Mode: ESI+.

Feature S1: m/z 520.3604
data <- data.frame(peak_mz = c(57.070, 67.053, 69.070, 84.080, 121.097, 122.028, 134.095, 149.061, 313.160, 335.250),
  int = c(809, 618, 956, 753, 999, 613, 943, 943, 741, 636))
Fragments with one fitting formula: 84.080 C5H10N+, 69.070 C5H9+, 57.070 C4H9+. No confident formula. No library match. Retention 171 s.

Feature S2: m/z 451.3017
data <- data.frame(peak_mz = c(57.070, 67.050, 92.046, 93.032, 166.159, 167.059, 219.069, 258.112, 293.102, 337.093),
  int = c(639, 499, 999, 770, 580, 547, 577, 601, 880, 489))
Fragments with one fitting formula: 166.159 C11H20N+, 57.070 C4H9+. No confident formula. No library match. Retention 172 s.

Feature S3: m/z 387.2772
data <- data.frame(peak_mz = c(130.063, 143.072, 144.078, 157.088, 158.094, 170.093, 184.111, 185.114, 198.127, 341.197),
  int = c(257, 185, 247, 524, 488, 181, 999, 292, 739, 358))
Best ion formula, uncertain: C27H35N2+. Some main peaks are unassigned, so the spectrum may be mixed. Retention 173 s.

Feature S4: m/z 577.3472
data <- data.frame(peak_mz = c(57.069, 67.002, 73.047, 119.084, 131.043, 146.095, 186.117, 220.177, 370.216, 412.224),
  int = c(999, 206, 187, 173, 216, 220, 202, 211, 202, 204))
Fragments with one fitting formula: 57.069 C4H9+. No confident formula. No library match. Retention 179 s.

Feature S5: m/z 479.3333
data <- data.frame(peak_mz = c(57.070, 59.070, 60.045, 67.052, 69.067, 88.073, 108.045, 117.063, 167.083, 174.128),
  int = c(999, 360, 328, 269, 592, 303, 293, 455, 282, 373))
Fragments with one fitting formula: 174.128 C12H16N+, 60.045 C2H6NO+, 57.070 C4H9+. No confident formula. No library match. Retention 179 s.

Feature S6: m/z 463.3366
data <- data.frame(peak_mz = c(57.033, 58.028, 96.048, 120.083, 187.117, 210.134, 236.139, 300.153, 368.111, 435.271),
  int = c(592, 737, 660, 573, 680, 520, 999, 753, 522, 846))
Fragments with one fitting formula: 58.028 C2H4NO+, 57.033 C3H5O+. No confident formula. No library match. Retention 180 s.

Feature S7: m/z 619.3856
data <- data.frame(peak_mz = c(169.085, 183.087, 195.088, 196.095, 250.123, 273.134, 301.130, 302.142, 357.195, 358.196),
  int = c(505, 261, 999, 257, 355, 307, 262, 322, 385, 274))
Ion C41H51N2O3+, likely [M+H]+ of C41H50N2O3; structure open. A better scan would help confirm this. Confidence 0.71. Retention 181 s.

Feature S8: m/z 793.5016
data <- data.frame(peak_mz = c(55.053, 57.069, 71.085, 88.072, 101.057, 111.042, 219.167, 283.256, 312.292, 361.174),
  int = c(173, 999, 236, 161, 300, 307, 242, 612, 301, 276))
Fragments with one fitting formula: 71.085 C5H11+, 57.069 C4H9+, 55.053 C4H7+. No confident formula. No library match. Retention 188 s.

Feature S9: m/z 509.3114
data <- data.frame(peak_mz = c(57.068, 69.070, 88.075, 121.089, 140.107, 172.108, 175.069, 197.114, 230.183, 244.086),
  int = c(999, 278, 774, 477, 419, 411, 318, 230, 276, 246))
Ion formula C30H47NaO3P+; adduct and structure open. This ion alone may not settle the call. Retention 189 s.

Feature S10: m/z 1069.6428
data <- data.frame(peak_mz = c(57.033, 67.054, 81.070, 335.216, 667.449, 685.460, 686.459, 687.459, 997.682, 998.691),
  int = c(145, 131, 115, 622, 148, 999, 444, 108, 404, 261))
Fragments with one fitting formula: 81.070 C6H9+, 57.033 C3H5O+. No confident formula. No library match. Retention 189 s.

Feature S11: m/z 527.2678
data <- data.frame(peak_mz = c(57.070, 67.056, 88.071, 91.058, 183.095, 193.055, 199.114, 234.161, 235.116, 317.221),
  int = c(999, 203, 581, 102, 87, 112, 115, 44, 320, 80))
Best ion formula, uncertain: C29H45NaO3PS+. This ion alone may not settle the call. Retention 191 s.

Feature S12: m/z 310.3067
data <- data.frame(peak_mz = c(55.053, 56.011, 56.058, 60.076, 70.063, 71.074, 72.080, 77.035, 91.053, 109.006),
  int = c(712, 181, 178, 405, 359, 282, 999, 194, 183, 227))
Assigned ions: 72.080 C4H10N+, 70.063 C4H8N+, 55.053 C4H7+. [M+H]+ of C20H39NO; a weak lead is 1-Hexadecanoylpyrrolidine, CCCCCCCCCCCCCCCC(=O)N1CCCC1 or something close to it. Confidence 0.56. Retention 198 s.
Structure candidates for C20H39NO [M+H]+, most likely first: 0.56 1-Hexadecanoylpyrrolidine, CCCCCCCCCCCCCCCC(=O)N1CCCC1 | 0.44 none of these

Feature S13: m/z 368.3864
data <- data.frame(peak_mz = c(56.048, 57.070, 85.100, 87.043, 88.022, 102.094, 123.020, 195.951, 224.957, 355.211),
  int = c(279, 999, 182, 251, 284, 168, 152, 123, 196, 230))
Fragments with one fitting formula: 87.043 C4H7O2+, 85.100 C6H13+, 57.070 C4H9+, 56.048 C3H6N+. Formula candidates: C24H50NO+ 0.24. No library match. Retention 200 s.

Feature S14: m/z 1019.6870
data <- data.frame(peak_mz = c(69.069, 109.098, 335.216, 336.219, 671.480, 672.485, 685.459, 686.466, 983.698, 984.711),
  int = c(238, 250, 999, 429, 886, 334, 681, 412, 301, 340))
Fragments with one fitting formula: 69.069 C5H9+. No confident formula. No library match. Retention 202 s.

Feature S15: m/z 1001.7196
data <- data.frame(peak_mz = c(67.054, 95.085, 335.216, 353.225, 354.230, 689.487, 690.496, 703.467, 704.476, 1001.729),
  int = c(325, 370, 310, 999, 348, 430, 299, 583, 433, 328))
Best ion formula, uncertain: C57H102NaO12+. Retention 203 s.

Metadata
Sample origin: Antarctic bacteria
MS platform: Agilent QTOF
Study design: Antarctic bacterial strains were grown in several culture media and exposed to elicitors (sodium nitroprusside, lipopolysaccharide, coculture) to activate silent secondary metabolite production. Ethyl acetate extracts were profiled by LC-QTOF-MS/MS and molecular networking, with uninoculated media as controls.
Medium: IMA
Project: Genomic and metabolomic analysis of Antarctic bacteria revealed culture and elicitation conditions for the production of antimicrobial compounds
